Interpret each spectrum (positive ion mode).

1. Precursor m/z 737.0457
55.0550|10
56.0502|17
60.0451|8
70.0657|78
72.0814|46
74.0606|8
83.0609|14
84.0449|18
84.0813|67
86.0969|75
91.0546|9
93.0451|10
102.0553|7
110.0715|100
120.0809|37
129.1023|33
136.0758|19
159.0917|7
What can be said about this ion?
By mass alone: 159.0917 C10H11N2+, 120.0809 C8H10N+, 102.0553 C4H8NO2+, 93.0451 C5H5N2+, 91.0546 C7H7+, 86.0969 C5H12N+, 84.0813 C5H10N+, 84.0449 C4H6NO+, 83.0609 C4H7N2+, 74.0606 C3H8NO+, 72.0814 C4H10N+, 70.0657 C4H8N+, 60.0451 C2H6NO+, 56.0502 C3H6N+, 55.0550 C4H7+. Commonly read as 120.0809 (phenylalanine immonium), 86.0969 (leucine or isoleucine immonium), 84.0813 (lysine or pipecolate immonium), though other structures fit. RT 361 s.

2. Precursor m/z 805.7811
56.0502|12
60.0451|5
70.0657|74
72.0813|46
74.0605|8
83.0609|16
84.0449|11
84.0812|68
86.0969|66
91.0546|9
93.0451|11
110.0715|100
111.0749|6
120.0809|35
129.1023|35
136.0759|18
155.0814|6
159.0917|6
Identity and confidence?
By mass alone: 159.0917 C10H11N2+, 120.0809 C8H10N+, 93.0451 C5H5N2+, 91.0546 C7H7+, 86.0969 C5H12N+, 84.0812 C5H10N+, 84.0449 C4H6NO+, 83.0609 C4H7N2+, 74.0605 C3H8NO+, 72.0813 C4H10N+, 70.0657 C4H8N+, 60.0451 C2H6NO+, 56.0502 C3H6N+. Commonly read as 120.0809 (phenylalanine immonium), 86.0969 (leucine or isoleucine immonium), 84.0812 (lysine or pipecolate immonium), though other structures fit. RT 362 s.

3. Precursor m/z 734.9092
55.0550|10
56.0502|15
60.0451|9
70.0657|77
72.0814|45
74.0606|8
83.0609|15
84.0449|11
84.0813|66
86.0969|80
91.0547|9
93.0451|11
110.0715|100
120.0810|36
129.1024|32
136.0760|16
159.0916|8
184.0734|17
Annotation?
By mass alone: 159.0916 C10H11N2+, 120.0810 C8H10N+, 93.0451 C5H5N2+, 91.0547 C7H7+, 86.0969 C5H12N+, 84.0813 C5H10N+, 84.0449 C4H6NO+, 83.0609 C4H7N2+, 74.0606 C3H8NO+, 72.0814 C4H10N+, 70.0657 C4H8N+, 60.0451 C2H6NO+, 56.0502 C3H6N+, 55.0550 C4H7+. Commonly read as 120.0810 (phenylalanine immonium), 84.0813 (lysine or pipecolate immonium), 70.0657 (proline immonium), though other structures fit. RT 360 s.

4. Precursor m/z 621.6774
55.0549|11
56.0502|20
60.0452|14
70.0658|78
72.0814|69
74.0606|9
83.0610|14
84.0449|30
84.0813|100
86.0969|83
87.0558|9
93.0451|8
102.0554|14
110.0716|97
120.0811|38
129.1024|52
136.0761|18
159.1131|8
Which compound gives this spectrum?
By mass alone: 120.0811 C8H10N+, 102.0554 C4H8NO2+, 93.0451 C5H5N2+, 87.0558 C3H7N2O+, 86.0969 C5H12N+, 84.0813 C5H10N+, 84.0449 C4H6NO+, 83.0610 C4H7N2+, 74.0606 C3H8NO+, 72.0814 C4H10N+, 70.0658 C4H8N+, 60.0452 C2H6NO+, 56.0502 C3H6N+, 55.0549 C4H7+. Commonly read as 120.0811 (phenylalanine immonium), 86.0969 (leucine or isoleucine immonium), 84.0813 (lysine or pipecolate immonium), though other structures fit. RT 360 s.

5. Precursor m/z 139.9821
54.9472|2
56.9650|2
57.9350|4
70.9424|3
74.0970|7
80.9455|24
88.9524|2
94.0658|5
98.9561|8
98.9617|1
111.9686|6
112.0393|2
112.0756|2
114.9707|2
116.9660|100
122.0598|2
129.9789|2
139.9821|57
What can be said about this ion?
Reads as inorganic or metal-containing ion. (p = 0.80). RT 450 s.

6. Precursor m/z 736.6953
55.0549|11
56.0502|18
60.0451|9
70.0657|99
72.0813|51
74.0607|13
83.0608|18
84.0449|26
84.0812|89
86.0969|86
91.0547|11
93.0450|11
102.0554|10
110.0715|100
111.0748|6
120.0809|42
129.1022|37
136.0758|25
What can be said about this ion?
By mass alone: 120.0809 C8H10N+, 102.0554 C4H8NO2+, 93.0450 C5H5N2+, 91.0547 C7H7+, 86.0969 C5H12N+, 84.0812 C5H10N+, 84.0449 C4H6NO+, 83.0608 C4H7N2+, 74.0607 C3H8NO+, 72.0813 C4H10N+, 70.0657 C4H8N+, 60.0451 C2H6NO+, 56.0502 C3H6N+, 55.0549 C4H7+. Commonly read as 120.0809 (phenylalanine immonium), 84.0812 (lysine or pipecolate immonium), 84.0449 (glutamate or glutamine fragment), though other structures fit. RT 364 s.

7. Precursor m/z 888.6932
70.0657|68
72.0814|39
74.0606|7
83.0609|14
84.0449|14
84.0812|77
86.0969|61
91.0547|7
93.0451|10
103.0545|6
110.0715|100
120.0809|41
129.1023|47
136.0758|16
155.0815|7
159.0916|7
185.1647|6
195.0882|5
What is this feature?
By mass alone: 159.0916 C10H11N2+, 120.0809 C8H10N+, 103.0545 C8H7+, 93.0451 C5H5N2+, 91.0547 C7H7+, 86.0969 C5H12N+, 84.0812 C5H10N+, 84.0449 C4H6NO+, 83.0609 C4H7N2+, 74.0606 C3H8NO+, 72.0814 C4H10N+, 70.0657 C4H8N+. Commonly read as 120.0809 (phenylalanine immonium), 86.0969 (leucine or isoleucine immonium), 84.0812 (lysine or pipecolate immonium), though other structures fit. RT 363 s.

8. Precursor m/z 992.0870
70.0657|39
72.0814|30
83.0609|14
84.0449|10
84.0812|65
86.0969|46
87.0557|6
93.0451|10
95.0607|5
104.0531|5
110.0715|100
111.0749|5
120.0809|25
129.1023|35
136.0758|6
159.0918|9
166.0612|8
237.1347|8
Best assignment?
By mass alone: 159.0918 C10H11N2+, 120.0809 C8H10N+, 95.0607 C5H7N2+, 93.0451 C5H5N2+, 87.0557 C3H7N2O+, 86.0969 C5H12N+, 84.0812 C5H10N+, 84.0449 C4H6NO+, 83.0609 C4H7N2+, 72.0814 C4H10N+, 70.0657 C4H8N+. Commonly read as 120.0809 (phenylalanine immonium), 86.0969 (leucine or isoleucine immonium), 84.0812 (lysine or pipecolate immonium), though other structures fit. RT 362 s.

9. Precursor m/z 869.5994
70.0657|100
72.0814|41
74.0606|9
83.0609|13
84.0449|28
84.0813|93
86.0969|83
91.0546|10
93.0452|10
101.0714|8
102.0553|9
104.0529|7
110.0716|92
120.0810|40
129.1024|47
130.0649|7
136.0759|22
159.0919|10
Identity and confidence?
By mass alone: 159.0919 C10H11N2+, 130.0649 C9H8N+, 120.0810 C8H10N+, 102.0553 C4H8NO2+, 101.0714 C4H9N2O+, 93.0452 C5H5N2+, 91.0546 C7H7+, 86.0969 C5H12N+, 84.0813 C5H10N+, 84.0449 C4H6NO+, 83.0609 C4H7N2+, 74.0606 C3H8NO+, 72.0814 C4H10N+, 70.0657 C4H8N+. Commonly read as 120.0810 (phenylalanine immonium), 86.0969 (leucine or isoleucine immonium), 84.0813 (lysine or pipecolate immonium), though other structures fit. RT 359 s.

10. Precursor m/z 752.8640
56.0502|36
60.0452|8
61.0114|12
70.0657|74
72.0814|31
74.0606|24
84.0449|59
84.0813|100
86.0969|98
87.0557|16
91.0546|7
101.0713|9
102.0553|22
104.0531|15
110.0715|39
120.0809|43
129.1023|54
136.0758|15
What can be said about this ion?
By mass alone: 120.0809 C8H10N+, 102.0553 C4H8NO2+, 101.0713 C4H9N2O+, 91.0546 C7H7+, 87.0557 C3H7N2O+, 86.0969 C5H12N+, 84.0813 C5H10N+, 84.0449 C4H6NO+, 74.0606 C3H8NO+, 72.0814 C4H10N+, 70.0657 C4H8N+, 60.0452 C2H6NO+, 56.0502 C3H6N+. Commonly read as 120.0809 (phenylalanine immonium), 86.0969 (leucine or isoleucine immonium), 84.0813 (lysine or pipecolate immonium), though other structures fit. RT 364 s.

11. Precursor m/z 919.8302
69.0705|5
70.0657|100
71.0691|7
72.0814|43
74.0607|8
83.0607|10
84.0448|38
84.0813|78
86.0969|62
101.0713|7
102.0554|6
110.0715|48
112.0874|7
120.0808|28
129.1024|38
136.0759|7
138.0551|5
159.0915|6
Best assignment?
By mass alone: 159.0915 C10H11N2+, 120.0808 C8H10N+, 110.0715 C5H8N3+, 102.0554 C4H8NO2+, 101.0713 C4H9N2O+, 86.0969 C5H12N+, 84.0813 C5H10N+, 84.0448 C4H6NO+, 83.0607 C4H7N2+, 74.0607 C3H8NO+, 72.0814 C4H10N+, 70.0657 C4H8N+, 69.0705 C5H9+. Commonly read as 120.0808 (phenylalanine immonium), 110.0715 (histidine immonium), 86.0969 (leucine or isoleucine immonium), though other structures fit. RT 367 s.

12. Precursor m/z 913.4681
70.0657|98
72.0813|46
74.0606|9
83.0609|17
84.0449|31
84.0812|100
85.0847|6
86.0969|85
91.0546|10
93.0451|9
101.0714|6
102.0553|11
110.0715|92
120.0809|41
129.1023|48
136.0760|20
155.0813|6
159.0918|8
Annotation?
By mass alone: 159.0918 C10H11N2+, 120.0809 C8H10N+, 102.0553 C4H8NO2+, 101.0714 C4H9N2O+, 93.0451 C5H5N2+, 91.0546 C7H7+, 86.0969 C5H12N+, 84.0812 C5H10N+, 84.0449 C4H6NO+, 83.0609 C4H7N2+, 74.0606 C3H8NO+, 72.0813 C4H10N+, 70.0657 C4H8N+. Commonly read as 120.0809 (phenylalanine immonium), 86.0969 (leucine or isoleucine immonium), 84.0812 (lysine or pipecolate immonium), though other structures fit. RT 363 s.

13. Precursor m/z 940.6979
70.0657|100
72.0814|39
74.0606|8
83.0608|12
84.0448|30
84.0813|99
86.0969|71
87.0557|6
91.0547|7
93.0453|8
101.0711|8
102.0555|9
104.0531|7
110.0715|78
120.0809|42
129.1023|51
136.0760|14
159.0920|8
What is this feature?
By mass alone: 159.0920 C10H11N2+, 120.0809 C8H10N+, 102.0555 C4H8NO2+, 101.0711 C4H9N2O+, 93.0453 C5H5N2+, 91.0547 C7H7+, 87.0557 C3H7N2O+, 86.0969 C5H12N+, 84.0813 C5H10N+, 84.0448 C4H6NO+, 83.0608 C4H7N2+, 74.0606 C3H8NO+, 72.0814 C4H10N+, 70.0657 C4H8N+. Commonly read as 120.0809 (phenylalanine immonium), 86.0969 (leucine or isoleucine immonium), 84.0813 (lysine or pipecolate immonium), though other structures fit. RT 363 s.

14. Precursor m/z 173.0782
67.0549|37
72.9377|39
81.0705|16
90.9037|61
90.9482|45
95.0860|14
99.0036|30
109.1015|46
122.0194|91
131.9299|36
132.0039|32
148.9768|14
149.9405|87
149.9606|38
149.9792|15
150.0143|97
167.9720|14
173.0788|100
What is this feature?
Tentative composition C6H14NaO4+. The call may need more than this one scan. Some main peaks are unassigned, so the spectrum may be mixed. RT 450 s.

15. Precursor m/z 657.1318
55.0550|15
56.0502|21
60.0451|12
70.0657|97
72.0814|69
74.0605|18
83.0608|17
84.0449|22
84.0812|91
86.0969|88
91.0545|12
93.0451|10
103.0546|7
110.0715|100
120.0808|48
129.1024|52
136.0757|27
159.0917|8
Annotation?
By mass alone: 159.0917 C10H11N2+, 120.0808 C8H10N+, 103.0546 C8H7+, 93.0451 C5H5N2+, 91.0545 C7H7+, 86.0969 C5H12N+, 84.0812 C5H10N+, 84.0449 C4H6NO+, 83.0608 C4H7N2+, 74.0605 C3H8NO+, 72.0814 C4H10N+, 70.0657 C4H8N+, 60.0451 C2H6NO+, 56.0502 C3H6N+, 55.0550 C4H7+. Commonly read as 120.0808 (phenylalanine immonium), 86.0969 (leucine or isoleucine immonium), 84.0812 (lysine or pipecolate immonium), though other structures fit. RT 365 s.

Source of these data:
Source: Golden Syrian hamster
Instrument: Q Exactive Plus
Preparation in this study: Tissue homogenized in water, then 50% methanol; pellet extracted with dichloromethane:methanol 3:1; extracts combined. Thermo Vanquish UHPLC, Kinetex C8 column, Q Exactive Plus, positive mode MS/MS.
Health: infected with Leishmania donovani
Method: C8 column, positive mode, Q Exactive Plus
Material: gut
Treatment: no antibiotics
Dataset: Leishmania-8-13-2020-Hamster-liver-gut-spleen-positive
